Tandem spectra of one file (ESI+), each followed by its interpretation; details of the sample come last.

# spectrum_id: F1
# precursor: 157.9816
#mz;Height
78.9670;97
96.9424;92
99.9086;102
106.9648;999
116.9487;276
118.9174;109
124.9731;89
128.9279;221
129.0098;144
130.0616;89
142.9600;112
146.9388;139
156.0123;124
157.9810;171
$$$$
Likely inorganic or metal-containing ion. Estimated probability 0.65. Eluted at 58 s.

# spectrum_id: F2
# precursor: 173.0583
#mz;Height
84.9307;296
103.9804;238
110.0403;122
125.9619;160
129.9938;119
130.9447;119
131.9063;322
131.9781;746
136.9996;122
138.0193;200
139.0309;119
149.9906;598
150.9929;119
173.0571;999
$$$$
Mass differences fit H2O + NH3 to 138.0193. No formula scored well. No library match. Eluted at 104 s.

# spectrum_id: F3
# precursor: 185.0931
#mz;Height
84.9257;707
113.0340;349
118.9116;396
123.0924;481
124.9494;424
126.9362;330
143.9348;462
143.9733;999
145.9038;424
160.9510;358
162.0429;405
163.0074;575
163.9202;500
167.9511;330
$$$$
No formula scored well. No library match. Eluted at 168 s.

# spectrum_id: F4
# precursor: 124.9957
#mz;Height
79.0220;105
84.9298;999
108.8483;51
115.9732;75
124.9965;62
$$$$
Likely inorganic or metal-containing ion. Estimated probability 0.65. Eluted at 71 s.

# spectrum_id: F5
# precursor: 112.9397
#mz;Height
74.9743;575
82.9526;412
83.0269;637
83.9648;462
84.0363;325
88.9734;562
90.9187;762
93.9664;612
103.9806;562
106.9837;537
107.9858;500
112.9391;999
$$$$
Likely inorganic or metal-containing ion. Estimated probability 0.65. Eluted at 154 s.

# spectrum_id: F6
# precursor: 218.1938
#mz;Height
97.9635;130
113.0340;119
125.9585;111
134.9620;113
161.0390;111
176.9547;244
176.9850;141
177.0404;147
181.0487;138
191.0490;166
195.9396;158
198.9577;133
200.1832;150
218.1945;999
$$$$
Mass differences fit H2O to 200.1832. No formula scored well. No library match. Eluted at 183 s.

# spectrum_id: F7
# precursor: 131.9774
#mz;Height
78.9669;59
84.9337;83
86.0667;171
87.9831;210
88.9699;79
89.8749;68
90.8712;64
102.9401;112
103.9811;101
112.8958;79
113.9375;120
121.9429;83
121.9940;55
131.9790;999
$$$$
Likely inorganic or metal-containing ion. Estimated probability 0.65. Eluted at 122 s.

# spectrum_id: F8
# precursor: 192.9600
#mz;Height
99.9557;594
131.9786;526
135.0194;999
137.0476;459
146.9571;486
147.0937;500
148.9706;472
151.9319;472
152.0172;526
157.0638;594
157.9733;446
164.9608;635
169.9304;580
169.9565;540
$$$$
Likely inorganic or metal-containing ion. Estimated probability 0.65. Eluted at 91 s.

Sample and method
Instrument: maXis
Study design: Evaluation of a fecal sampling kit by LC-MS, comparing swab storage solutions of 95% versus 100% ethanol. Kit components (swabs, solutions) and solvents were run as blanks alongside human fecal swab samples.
Run type: blank
Dataset: 20200205 FecalKit LCMS Evaluation
